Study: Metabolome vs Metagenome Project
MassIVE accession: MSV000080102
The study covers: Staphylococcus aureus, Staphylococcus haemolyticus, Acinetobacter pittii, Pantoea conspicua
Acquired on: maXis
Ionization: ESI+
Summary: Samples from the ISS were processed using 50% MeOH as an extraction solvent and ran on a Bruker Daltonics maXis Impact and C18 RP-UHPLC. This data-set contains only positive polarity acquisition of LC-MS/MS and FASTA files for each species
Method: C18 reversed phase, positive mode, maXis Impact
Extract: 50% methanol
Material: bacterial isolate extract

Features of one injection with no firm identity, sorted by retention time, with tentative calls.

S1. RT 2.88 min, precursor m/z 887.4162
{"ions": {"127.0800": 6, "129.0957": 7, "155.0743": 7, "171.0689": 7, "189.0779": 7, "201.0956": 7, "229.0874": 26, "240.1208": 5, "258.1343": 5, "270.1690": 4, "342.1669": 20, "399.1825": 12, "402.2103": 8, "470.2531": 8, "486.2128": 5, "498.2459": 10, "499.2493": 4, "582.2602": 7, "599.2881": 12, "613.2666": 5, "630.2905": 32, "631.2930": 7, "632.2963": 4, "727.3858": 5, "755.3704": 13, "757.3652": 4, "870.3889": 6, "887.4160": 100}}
Precursor loses NH3 to 870.3889, C5H8O4 to 755.3704.

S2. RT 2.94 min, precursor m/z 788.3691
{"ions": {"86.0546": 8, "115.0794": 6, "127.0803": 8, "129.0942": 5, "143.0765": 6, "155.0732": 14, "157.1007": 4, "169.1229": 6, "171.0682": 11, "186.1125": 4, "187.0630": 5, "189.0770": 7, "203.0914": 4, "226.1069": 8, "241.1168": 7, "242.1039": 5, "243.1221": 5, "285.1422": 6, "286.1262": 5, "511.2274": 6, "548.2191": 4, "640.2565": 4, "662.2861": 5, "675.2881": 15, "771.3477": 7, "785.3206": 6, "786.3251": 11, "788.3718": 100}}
By mass alone: 169.1229 C10H17O2+, 157.1007 C12H13+.

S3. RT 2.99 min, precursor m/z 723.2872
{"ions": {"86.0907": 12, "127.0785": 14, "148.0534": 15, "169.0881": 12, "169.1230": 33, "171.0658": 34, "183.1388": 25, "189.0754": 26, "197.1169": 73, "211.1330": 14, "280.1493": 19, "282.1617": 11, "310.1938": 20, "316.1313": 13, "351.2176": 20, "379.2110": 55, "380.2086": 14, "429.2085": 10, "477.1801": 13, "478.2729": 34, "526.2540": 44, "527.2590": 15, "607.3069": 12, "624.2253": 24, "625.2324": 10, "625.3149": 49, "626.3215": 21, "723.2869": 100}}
By mass alone: 169.1230 C10H17O2+.

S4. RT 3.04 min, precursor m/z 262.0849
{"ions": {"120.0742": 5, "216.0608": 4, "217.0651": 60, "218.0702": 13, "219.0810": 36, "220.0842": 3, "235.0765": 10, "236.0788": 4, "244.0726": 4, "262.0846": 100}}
Tentative formulas, best first: C17H12NO2+ 0.59. Assuming C17H12NO2+: assigned ions: 235.0765 C16H11O2+, 219.0810 C16H11O+, 217.0651 C16H9O+.

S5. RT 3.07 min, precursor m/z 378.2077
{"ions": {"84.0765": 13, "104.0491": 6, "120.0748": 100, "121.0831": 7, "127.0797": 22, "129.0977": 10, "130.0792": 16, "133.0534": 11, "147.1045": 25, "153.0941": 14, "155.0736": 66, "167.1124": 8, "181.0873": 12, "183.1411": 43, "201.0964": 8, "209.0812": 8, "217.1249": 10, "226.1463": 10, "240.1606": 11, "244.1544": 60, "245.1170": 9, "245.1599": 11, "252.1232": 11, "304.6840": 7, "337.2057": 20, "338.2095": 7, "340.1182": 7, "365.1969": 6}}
By mass alone: 104.0491 C7H6N+.

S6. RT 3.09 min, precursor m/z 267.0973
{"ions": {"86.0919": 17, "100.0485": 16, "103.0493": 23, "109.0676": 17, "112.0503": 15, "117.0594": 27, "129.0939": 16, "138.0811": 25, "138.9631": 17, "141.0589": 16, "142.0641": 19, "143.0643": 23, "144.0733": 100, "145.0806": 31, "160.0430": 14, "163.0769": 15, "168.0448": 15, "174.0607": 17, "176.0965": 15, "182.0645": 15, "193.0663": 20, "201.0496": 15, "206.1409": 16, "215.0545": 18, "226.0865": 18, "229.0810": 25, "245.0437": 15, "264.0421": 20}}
By mass alone: 103.0493 C3H7N2O2+.

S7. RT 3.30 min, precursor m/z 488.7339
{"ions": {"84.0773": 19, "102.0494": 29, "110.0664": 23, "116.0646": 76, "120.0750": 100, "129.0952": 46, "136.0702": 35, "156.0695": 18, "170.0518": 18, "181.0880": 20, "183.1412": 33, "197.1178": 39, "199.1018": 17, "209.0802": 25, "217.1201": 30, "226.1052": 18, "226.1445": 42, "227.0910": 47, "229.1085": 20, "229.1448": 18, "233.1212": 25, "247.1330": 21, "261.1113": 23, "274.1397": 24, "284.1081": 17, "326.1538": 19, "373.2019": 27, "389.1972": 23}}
Unknown.

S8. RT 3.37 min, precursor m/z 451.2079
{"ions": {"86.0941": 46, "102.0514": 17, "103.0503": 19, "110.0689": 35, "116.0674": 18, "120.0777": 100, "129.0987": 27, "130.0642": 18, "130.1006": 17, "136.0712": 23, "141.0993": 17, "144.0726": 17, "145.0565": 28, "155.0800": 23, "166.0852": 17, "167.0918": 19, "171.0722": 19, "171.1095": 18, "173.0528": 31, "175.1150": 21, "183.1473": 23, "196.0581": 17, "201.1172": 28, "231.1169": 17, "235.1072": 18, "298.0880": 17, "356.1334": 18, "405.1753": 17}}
By mass alone: 130.0642 C9H8N+. Possible markers: 130.0642 (indole methylene).
